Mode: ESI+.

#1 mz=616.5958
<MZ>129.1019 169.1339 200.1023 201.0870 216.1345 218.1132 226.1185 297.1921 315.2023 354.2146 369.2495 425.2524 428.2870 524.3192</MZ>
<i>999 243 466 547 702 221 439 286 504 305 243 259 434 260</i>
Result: Not annotated. Elutes at 229 s.

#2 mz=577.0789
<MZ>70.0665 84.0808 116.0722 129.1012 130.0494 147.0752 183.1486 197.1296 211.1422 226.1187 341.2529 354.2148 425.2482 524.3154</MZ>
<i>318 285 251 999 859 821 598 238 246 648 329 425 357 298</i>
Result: Fragments with one fitting formula: 130.0494 C5H8NO3+, 84.0808 C5H10N+. Possible markers: 84.0808 (lysine or pipecolate immonium). Elutes at 225 s.

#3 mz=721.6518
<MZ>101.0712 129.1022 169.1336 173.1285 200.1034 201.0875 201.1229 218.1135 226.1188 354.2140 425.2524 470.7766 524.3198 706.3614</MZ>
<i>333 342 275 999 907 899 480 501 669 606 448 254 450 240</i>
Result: Fragments with one fitting formula: 101.0712 C4H9N2O+. Elutes at 235 s.

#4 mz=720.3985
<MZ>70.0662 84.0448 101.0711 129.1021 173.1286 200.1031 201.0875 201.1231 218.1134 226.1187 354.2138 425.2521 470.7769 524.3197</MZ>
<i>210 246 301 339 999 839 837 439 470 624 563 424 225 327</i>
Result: Fragments with one fitting formula: 101.0711 C4H9N2O+, 84.0448 C4H6NO+, 70.0662 C4H8N+. Possible markers: 84.0448 (glutamate or glutamine fragment), 70.0662 (proline immonium). Elutes at 234 s.

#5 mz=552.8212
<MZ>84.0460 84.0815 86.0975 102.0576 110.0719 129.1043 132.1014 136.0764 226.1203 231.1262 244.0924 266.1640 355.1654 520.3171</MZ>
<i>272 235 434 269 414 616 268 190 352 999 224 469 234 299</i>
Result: Fragments with one fitting formula: 136.0764 C8H10NO+, 84.0815 C5H10N+. Possible markers: 136.0764 (tyrosine immonium), 84.0815 (lysine or pipecolate immonium). Elutes at 236 s.

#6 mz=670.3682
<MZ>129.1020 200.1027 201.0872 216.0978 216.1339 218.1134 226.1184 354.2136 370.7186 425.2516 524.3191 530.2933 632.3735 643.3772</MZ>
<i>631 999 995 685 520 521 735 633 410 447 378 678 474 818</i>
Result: Unknown. Elutes at 228 s.

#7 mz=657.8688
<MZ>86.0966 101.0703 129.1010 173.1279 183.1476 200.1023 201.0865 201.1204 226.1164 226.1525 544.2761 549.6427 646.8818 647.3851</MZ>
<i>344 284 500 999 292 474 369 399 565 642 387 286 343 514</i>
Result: Fragments with one fitting formula: 101.0703 C4H9N2O+, 86.0966 C5H12N+. Possible markers: 86.0966 (leucine or isoleucine immonium). Elutes at 231 s.

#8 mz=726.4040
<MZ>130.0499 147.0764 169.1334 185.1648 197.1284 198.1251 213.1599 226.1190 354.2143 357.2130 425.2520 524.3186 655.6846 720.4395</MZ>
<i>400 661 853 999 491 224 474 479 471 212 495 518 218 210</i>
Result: Fragments with one fitting formula: 147.0764 C5H11N2O3+, 130.0499 C5H8NO3+. Elutes at 234 s.

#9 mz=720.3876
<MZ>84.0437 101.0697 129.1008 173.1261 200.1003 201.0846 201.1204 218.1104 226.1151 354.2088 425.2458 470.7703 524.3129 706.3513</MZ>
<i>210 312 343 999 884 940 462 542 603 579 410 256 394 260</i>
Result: Tentative composition C32H55N7NaO10+. Another ion of the same compound would help confirm this. Elutes at 233 s.
Fragment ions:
- 84.0437 C4H6NO+
- 201.0846 C6H14N2NaO4+
- 201.1204 C7H18N2NaO3+
- 218.1104 C6H17N3NaO4+

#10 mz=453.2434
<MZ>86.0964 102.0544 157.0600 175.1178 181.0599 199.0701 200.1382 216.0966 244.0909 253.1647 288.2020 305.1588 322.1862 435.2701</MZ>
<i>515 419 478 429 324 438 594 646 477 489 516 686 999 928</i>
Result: Fragments with one fitting formula: 157.0600 C6H9N2O3+, 102.0544 C4H8NO2+, 86.0964 C5H12N+. Possible markers: 86.0964 (leucine or isoleucine immonium). Elutes at 240 s.

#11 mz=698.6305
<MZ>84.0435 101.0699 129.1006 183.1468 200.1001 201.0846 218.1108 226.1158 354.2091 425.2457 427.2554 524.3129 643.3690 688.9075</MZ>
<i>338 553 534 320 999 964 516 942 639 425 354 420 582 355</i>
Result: No confident match or formula. Elutes at 232 s.

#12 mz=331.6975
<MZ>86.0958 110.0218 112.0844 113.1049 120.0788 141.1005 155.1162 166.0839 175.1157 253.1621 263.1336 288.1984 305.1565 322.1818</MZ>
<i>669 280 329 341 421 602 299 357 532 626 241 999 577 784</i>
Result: Fragments with one fitting formula: 86.0958 C5H12N+. Possible markers: 86.0958 (leucine or isoleucine immonium). Elutes at 239 s.

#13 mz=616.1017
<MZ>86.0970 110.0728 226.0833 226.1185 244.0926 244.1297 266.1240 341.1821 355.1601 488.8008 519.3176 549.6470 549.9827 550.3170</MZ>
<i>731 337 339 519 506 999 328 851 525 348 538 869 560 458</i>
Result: Fragments with one fitting formula: 86.0970 C5H12N+. Possible markers: 86.0970 (leucine or isoleucine immonium). Elutes at 235 s.

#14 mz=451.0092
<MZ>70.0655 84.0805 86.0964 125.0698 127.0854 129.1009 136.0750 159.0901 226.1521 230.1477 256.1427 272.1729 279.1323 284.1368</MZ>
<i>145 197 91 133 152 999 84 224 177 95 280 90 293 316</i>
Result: Fragments with one fitting formula: 86.0964 C5H12N+, 84.0805 C5H10N+, 70.0655 C4H8N+. Possible markers: 84.0805 (lysine or pipecolate immonium). Elutes at 231 s.

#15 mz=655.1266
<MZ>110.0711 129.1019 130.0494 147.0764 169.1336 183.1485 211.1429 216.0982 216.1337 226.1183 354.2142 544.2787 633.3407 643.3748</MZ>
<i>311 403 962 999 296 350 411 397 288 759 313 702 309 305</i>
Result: Fragments with one fitting formula: 147.0764 C5H11N2O3+, 130.0494 C5H8NO3+, 110.0711 C5H8N3+. Possible markers: 110.0711 (histidine immonium). Elutes at 225 s.

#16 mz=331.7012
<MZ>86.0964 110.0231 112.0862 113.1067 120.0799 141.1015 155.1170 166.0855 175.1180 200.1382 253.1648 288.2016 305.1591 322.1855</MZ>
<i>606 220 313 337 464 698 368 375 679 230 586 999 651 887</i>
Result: Fragments with one fitting formula: 113.1067 C6H13N2+, 112.0862 C5H10N3+, 110.0231 C5H4NO2+, 86.0964 C5H12N+. Possible markers: 86.0964 (leucine or isoleucine immonium). Elutes at 237 s.

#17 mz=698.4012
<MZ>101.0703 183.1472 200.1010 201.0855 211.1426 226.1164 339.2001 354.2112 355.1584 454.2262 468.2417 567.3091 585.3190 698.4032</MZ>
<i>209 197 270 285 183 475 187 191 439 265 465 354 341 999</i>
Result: Fragments with one fitting formula: 101.0703 C4H9N2O+. Elutes at 231 s.

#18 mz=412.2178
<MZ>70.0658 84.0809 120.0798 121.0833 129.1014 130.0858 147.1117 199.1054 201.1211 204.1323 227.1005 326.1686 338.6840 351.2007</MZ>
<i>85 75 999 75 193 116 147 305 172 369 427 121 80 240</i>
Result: Fragments with one fitting formula: 84.0809 C5H10N+, 70.0658 C4H8N+. Elutes at 231 s.

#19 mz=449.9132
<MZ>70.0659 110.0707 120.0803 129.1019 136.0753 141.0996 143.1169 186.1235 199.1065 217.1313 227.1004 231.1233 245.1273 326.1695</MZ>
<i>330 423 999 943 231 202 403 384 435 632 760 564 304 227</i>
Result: Fragments with one fitting formula: 120.0803 C8H10N+, 110.0707 C5H8N3+, 70.0659 C4H8N+. Possible markers: 120.0803 (phenylalanine immonium), 110.0707 (histidine immonium), 70.0659 (proline immonium). Elutes at 238 s.

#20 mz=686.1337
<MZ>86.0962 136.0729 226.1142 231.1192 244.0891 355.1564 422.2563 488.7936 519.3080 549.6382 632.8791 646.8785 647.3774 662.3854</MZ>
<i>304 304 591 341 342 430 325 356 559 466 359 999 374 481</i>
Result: Fragments with one fitting formula: 86.0962 C5H12N+. Possible markers: 86.0962 (leucine or isoleucine immonium). Elutes at 240 s.

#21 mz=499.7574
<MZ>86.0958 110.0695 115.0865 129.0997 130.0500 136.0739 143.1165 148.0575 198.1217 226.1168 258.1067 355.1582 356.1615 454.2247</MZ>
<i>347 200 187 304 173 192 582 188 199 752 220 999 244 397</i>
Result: Fragments with one fitting formula: 130.0500 C5H8NO3+, 115.0865 C5H11N2O+, 86.0958 C5H12N+. Possible markers: 86.0958 (leucine or isoleucine immonium). Elutes at 232 s.

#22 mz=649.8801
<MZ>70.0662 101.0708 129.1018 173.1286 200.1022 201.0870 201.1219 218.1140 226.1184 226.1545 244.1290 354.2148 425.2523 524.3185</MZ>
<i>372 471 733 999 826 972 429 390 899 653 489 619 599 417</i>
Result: Fragments with one fitting formula: 101.0708 C4H9N2O+. Elutes at 227 s.

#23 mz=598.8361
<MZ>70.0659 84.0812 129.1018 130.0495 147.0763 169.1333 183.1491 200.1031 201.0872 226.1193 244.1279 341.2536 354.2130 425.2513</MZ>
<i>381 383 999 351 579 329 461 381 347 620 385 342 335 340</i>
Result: Fragments with one fitting formula: 147.0763 C5H11N2O3+, 130.0495 C5H8NO3+, 84.0812 C5H10N+, 70.0659 C4H8N+. Possible markers: 84.0812 (lysine or pipecolate immonium), 70.0659 (proline immonium). Elutes at 227 s.

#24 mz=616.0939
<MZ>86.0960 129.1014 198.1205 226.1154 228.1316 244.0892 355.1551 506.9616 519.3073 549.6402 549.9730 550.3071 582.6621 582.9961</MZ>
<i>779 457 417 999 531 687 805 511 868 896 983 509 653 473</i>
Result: Fragments with one fitting formula: 86.0960 C5H12N+. Possible markers: 86.0960 (leucine or isoleucine immonium). Elutes at 233 s.

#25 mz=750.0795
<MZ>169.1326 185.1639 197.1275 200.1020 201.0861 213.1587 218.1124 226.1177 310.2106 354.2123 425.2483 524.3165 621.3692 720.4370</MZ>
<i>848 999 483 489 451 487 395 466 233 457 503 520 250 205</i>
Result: No annotation. Elutes at 237 s.

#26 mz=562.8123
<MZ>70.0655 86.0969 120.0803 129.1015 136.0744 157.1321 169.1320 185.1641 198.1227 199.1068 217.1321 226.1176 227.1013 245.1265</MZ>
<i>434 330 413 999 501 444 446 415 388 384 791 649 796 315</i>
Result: Fragments with one fitting formula: 120.0803 C8H10N+, 86.0969 C5H12N+, 70.0655 C4H8N+. Possible markers: 120.0803 (phenylalanine immonium), 86.0969 (leucine or isoleucine immonium), 70.0655 (proline immonium). Elutes at 238 s.

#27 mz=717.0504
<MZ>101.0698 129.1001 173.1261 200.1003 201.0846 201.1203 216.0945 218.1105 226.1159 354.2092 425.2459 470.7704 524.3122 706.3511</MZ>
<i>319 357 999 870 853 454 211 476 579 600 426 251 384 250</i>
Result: Unassigned. Elutes at 233 s.

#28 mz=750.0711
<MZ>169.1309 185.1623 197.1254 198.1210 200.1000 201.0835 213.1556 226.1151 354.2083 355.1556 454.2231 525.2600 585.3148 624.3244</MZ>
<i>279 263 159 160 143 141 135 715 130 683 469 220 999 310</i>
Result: Unassigned. Elutes at 239 s.

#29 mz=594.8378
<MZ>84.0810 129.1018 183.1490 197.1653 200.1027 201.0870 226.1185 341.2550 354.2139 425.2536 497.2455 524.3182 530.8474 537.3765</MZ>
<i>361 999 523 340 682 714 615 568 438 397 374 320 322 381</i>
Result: Fragments with one fitting formula: 84.0810 C5H10N+. Possible markers: 84.0810 (lysine or pipecolate immonium). Elutes at 226 s.

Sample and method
Source given for the study: food fermentation metagenome
Acquired on: maXis
Preparation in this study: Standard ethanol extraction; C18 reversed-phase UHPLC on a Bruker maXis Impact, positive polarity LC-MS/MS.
Sample: material: bloomy cheese; food category: Cheese_blend_of_milks_soft_bloomy; method: C18 RP-UHPLC, positive, maXis Impact; extract: ethanol
Project: GFOP - Food - Plate7 cheese
MassIVE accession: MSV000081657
